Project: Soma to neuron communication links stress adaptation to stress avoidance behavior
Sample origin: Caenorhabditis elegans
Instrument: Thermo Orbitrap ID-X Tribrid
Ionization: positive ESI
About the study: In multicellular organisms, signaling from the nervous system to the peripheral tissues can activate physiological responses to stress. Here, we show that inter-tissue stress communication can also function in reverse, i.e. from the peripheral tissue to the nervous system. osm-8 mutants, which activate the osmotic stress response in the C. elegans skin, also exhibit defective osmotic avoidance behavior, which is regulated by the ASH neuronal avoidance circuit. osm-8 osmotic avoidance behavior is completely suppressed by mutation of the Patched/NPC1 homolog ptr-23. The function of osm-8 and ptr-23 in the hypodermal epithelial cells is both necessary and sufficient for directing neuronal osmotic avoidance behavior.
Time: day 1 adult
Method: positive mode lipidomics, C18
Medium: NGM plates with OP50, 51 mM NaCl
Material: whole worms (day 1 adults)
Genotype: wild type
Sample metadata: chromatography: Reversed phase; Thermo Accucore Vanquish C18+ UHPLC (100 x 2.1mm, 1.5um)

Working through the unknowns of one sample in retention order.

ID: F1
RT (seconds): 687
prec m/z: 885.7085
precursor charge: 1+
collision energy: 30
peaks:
156.7542 0.459
184.0730 1.000 "C5H15NO4P+"
516.6448 0.455
Annotation: Tentatively the lipid PC 42:3 (C50H94NO8P, [M+NH4]+). This scan alone may not settle the call.

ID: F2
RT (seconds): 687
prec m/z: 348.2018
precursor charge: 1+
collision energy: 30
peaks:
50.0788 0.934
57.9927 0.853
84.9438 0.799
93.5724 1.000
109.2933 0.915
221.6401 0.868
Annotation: Tentative composition C16H30NO7+. This ion alone may not settle the call. Much of the strong signal is not assigned to this ion.

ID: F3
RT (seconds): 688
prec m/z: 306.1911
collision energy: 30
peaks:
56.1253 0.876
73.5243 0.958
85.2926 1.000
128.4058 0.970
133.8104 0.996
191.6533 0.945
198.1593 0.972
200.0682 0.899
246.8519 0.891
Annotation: Tentative composition C14H28NO6+. This ion alone may not settle the call. Much of the strong signal is not assigned to this ion.

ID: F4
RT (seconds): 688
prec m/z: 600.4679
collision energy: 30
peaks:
89.0594 0.934 "C4H9O2+"
91.0142 0.443
95.0301 0.454
133.0862 1.000 "C6H13O3+"
Annotation: [M+NH4]+ of C30H62O10; probably Polidocanol, CCCCCCCCCCCCOCCOCCOCCOCCOCCOCCOCCOCCOCCO or a near isomer. Likely class: Organooxygen compounds.
Structure candidates for C30H62O10 [M+NH4]+, most likely first: Polidocanol, CCCCCCCCCCCCOCCOCCOCCOCCOCCOCCOCCOCCOCCO 0.32 | CCCCCCOCCOCCOCCOCCOCCOCCOCCOCCOCCOCCCCCC 0.07 | CCCCCCCOCCOCCOCCOCCOCCOCCOCCOCCOCCOCCCCC 0.06 | something else 0.55

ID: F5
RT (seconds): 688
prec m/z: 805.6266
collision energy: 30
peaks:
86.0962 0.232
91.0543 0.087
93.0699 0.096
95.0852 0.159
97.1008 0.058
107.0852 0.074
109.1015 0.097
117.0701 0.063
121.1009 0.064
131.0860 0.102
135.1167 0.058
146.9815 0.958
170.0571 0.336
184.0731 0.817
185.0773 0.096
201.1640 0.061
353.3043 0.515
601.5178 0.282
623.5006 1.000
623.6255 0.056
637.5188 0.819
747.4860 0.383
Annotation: By mass alone: 135.1167 C10H15+, 121.1009 C9H13+, 117.0701 C9H9+, 107.0852 C8H11+, 97.1008 C7H13+, 95.0852 C7H11+, 93.0699 C7H9+, 91.0543 C7H7+, 86.0962 C5H12N+. No confident formula. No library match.

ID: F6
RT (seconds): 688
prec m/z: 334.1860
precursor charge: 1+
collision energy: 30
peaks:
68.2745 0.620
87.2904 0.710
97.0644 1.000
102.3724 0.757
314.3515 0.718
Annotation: Ion formula C15H28NO7+; adduct and structure open. This scan alone may not settle the call. Much of the strong signal is not assigned to this ion.

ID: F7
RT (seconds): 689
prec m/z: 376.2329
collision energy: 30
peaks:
88.1118 1.000 "C5H14N+"
194.0250 0.704
Annotation: Tentative composition C18H34NO7+. This scan alone may not settle the call.

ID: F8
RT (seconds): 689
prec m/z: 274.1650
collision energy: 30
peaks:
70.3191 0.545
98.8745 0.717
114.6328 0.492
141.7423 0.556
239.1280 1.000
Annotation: Ion formula C13H24NO5+; adduct and structure open. This scan alone may not settle the call.
